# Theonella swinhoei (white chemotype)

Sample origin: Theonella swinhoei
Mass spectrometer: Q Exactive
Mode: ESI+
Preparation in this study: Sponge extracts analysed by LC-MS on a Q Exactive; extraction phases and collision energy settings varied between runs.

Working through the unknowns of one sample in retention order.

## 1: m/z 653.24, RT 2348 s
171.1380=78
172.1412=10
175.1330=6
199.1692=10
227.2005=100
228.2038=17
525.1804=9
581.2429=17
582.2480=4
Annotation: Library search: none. No formula scored well.

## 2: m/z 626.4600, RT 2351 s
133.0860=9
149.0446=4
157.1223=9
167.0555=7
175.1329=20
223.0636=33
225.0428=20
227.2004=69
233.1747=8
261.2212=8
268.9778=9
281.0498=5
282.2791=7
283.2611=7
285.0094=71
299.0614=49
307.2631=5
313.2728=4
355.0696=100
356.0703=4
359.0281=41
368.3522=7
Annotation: Likely siloxane background ion.

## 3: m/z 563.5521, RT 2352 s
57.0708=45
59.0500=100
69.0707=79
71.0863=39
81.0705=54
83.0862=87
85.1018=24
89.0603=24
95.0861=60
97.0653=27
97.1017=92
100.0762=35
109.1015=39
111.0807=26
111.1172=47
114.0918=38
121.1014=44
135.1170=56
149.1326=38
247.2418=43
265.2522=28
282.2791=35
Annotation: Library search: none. No formula scored well. Low-mass fragments fit 135.1170 C10H15+, 121.1014 C9H13+, 114.0918 C6H12NO+, 111.1172 C8H15+, 111.0807 C7H11O+, 109.1015 C8H13+, 100.0762 C5H10NO+, 97.1017 C7H13+, 97.0653 C6H9O+, 95.0861 C7H11+, 89.0603 C4H9O2+, 85.1018 C6H13+, 83.0862 C6H11+, 81.0705 C6H9+, 71.0863 C5H11+, 69.0707 C5H9+, 59.0500 C3H7O+, 57.0708 C4H9+. Commonly read as 89.0603 (polyethylene glycol unit), though other structures fit.

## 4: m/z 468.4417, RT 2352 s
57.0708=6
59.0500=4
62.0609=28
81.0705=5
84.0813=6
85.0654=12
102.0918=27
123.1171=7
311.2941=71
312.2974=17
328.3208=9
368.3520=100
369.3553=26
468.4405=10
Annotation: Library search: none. No formula scored well. Low-mass fragments fit 123.1171 C9H15+, 102.0918 C5H12NO+, 85.0654 C5H9O+, 84.0813 C5H10N+, 62.0609 C2H8NO+, 57.0708 C4H9+.

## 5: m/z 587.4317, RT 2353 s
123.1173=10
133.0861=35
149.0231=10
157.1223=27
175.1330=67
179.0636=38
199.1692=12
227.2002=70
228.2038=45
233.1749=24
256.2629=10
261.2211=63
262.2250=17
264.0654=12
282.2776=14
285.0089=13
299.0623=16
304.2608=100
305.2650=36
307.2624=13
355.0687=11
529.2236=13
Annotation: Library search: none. No formula scored well. Low-mass fragments fit 123.1173 C9H15+.

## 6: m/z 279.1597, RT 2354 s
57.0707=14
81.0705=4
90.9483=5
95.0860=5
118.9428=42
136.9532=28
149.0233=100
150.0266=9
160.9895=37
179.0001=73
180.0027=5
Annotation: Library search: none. No formula scored well. Low-mass fragments fit 95.0860 C7H11+, 57.0707 C4H9+.

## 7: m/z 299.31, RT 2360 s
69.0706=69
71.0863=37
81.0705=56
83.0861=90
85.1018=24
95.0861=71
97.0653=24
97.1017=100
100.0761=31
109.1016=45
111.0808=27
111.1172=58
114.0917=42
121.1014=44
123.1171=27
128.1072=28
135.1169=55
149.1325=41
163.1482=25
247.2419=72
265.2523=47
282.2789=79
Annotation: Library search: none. No formula scored well. Low-mass fragments fit 97.1017 C7H13+, 97.0653 C6H9O+, 95.0861 C7H11+, 85.1018 C6H13+, 83.0861 C6H11+, 81.0705 C6H9+, 71.0863 C5H11+, 69.0706 C5H9+.

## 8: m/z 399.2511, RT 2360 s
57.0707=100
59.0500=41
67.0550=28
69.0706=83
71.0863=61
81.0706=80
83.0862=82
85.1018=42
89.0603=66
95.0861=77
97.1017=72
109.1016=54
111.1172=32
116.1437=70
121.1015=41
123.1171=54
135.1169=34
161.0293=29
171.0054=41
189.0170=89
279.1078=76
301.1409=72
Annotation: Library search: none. No formula scored well. Low-mass fragments fit 135.1169 C10H15+, 123.1171 C9H15+, 121.1015 C9H13+, 116.1437 C7H18N+, 111.1172 C8H15+, 109.1016 C8H13+, 97.1017 C7H13+, 95.0861 C7H11+, 89.0603 C4H9O2+, 85.1018 C6H13+, 83.0862 C6H11+, 81.0706 C6H9+, 71.0863 C5H11+, 69.0706 C5H9+, 67.0550 C5H7+, 59.0500 C3H7O+, 57.0707 C4H9+. Commonly read as 89.0603 (polyethylene glycol unit), though other structures fit.

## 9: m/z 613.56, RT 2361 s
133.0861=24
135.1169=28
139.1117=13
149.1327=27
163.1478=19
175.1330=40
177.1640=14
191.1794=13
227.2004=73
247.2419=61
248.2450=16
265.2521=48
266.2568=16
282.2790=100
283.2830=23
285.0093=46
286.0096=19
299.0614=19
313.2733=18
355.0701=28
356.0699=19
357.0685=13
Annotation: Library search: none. No formula scored well. Low-mass fragments fit 149.1327 C11H17+.

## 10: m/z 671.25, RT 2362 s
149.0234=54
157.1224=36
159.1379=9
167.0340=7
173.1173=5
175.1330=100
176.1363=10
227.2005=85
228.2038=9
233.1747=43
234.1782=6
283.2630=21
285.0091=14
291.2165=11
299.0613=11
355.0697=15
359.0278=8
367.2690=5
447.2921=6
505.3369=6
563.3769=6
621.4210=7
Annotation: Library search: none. No formula scored well.

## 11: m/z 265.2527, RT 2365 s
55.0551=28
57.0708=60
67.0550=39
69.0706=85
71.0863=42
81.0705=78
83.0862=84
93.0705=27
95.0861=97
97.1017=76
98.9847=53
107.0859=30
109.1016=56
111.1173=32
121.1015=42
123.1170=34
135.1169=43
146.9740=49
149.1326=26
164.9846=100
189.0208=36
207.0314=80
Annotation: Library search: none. No formula scored well. Low-mass fragments fit 135.1169 C10H15+, 123.1170 C9H15+, 121.1015 C9H13+, 111.1173 C8H15+, 109.1016 C8H13+, 107.0859 C8H11+, 97.1017 C7H13+, 95.0861 C7H11+, 93.0705 C7H9+, 83.0862 C6H11+, 81.0705 C6H9+, 71.0863 C5H11+, 69.0706 C5H9+, 67.0550 C5H7+, 57.0708 C4H9+, 55.0551 C4H7+.

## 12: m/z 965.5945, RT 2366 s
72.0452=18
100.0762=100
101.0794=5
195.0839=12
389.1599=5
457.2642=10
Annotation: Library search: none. No formula scored well. Low-mass fragments fit 100.0762 C5H10NO+, 72.0452 C3H6NO+.

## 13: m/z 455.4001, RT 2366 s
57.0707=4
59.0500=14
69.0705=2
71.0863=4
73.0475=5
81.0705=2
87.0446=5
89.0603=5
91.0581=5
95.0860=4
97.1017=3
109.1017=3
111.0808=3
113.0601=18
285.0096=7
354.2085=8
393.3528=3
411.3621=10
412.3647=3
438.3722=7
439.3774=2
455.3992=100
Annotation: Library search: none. No formula scored well. Low-mass fragments fit 113.0601 C6H9O2+, 111.0808 C7H11O+, 109.1017 C8H13+, 97.1017 C7H13+, 95.0860 C7H11+, 89.0603 C4H9O2+, 87.0446 C4H7O2+, 81.0705 C6H9+, 71.0863 C5H11+, 69.0705 C5H9+, 59.0500 C3H7O+, 57.0707 C4H9+. Commonly read as 89.0603 (polyethylene glycol unit), though other structures fit.

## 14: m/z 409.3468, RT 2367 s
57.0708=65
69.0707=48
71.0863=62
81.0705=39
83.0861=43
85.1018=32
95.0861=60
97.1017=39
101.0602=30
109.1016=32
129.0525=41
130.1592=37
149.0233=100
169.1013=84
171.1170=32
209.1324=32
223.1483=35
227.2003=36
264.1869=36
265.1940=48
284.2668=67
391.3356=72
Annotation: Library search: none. No formula scored well. Low-mass fragments fit 130.1592 C8H20N+, 109.1016 C8H13+, 101.0602 C5H9O2+, 97.1017 C7H13+, 95.0861 C7H11+, 85.1018 C6H13+, 83.0861 C6H11+, 81.0705 C6H9+, 71.0863 C5H11+, 69.0707 C5H9+, 57.0708 C4H9+.

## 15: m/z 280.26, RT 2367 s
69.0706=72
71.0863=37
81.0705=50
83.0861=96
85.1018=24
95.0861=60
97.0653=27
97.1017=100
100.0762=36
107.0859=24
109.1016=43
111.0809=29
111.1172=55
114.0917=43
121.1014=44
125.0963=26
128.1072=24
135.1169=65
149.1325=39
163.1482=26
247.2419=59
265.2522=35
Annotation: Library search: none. No formula scored well. Low-mass fragments fit 85.1018 C6H13+, 71.0863 C5H11+, 69.0706 C5H9+.

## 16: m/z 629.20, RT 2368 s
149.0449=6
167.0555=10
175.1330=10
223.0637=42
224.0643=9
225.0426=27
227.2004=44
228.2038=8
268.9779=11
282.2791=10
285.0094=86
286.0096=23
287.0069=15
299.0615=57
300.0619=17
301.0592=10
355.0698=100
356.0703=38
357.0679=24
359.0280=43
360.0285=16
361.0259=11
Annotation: Likely siloxane background ion.

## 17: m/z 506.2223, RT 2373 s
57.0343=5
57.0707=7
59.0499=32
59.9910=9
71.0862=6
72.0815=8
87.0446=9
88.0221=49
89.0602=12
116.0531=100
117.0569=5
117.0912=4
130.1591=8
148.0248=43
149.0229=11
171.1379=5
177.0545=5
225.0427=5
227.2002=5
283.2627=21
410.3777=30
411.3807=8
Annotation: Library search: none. No formula scored well. Low-mass fragments fit 130.1591 C8H20N+, 89.0602 C4H9O2+, 87.0446 C4H7O2+, 72.0815 C4H10N+, 71.0862 C5H11+, 59.0499 C3H7O+, 57.0707 C4H9+, 57.0343 C3H5O+.

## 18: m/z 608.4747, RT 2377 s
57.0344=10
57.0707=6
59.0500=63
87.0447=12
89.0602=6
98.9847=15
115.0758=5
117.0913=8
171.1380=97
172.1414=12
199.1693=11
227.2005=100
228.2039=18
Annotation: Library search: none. No formula scored well. Low-mass fragments fit 117.0913 C6H13O2+, 115.0758 C6H11O2+, 89.0602 C4H9O2+, 87.0447 C4H7O2+, 59.0500 C3H7O+, 57.0707 C4H9+, 57.0344 C3H5O+.

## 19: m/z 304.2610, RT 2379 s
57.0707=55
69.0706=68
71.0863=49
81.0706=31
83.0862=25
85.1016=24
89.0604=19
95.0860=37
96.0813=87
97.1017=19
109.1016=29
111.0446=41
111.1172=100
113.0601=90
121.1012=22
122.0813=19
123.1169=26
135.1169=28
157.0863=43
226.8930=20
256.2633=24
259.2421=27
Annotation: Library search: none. No formula scored well. Low-mass fragments fit 123.1169 C9H15+, 122.0813 C4H12NO3+, 111.1172 C8H15+, 109.1016 C8H13+, 97.1017 C7H13+, 96.0813 C6H10N+, 95.0860 C7H11+, 89.0604 C4H9O2+, 85.1016 C6H13+, 83.0862 C6H11+, 81.0706 C6H9+, 71.0863 C5H11+, 69.0706 C5H9+, 57.0707 C4H9+. Commonly read as 89.0604 (polyethylene glycol unit), though other structures fit.

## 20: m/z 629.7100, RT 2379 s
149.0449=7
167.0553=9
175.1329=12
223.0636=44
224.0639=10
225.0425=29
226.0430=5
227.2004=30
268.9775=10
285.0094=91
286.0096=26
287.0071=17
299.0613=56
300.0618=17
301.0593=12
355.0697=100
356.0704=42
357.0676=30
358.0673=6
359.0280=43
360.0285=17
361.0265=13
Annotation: Likely siloxane background ion.

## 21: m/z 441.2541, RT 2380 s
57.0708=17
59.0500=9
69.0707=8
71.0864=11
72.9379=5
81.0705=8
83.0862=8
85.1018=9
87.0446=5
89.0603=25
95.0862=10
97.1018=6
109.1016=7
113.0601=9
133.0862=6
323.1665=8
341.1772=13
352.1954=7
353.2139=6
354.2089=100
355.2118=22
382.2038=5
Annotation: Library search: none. No formula scored well. Low-mass fragments fit 113.0601 C6H9O2+, 109.1016 C8H13+, 97.1018 C7H13+, 95.0862 C7H11+, 89.0603 C4H9O2+, 87.0446 C4H7O2+, 85.1018 C6H13+, 83.0862 C6H11+, 81.0705 C6H9+, 71.0864 C5H11+, 69.0707 C5H9+, 59.0500 C3H7O+, 57.0708 C4H9+. Commonly read as 89.0603 (polyethylene glycol unit), though other structures fit.

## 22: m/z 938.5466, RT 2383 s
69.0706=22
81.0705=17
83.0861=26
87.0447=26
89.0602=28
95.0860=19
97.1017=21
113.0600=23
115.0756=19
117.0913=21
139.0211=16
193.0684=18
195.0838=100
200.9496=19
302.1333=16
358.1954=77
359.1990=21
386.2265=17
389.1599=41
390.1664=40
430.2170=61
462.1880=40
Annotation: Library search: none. No formula scored well. Low-mass fragments fit 117.0913 C6H13O2+, 115.0756 C6H11O2+, 113.0600 C6H9O2+, 97.1017 C7H13+, 95.0860 C7H11+, 89.0602 C4H9O2+, 87.0447 C4H7O2+, 83.0861 C6H11+, 81.0705 C6H9+, 69.0706 C5H9+. Commonly read as 89.0602 (polyethylene glycol unit), though other structures fit.
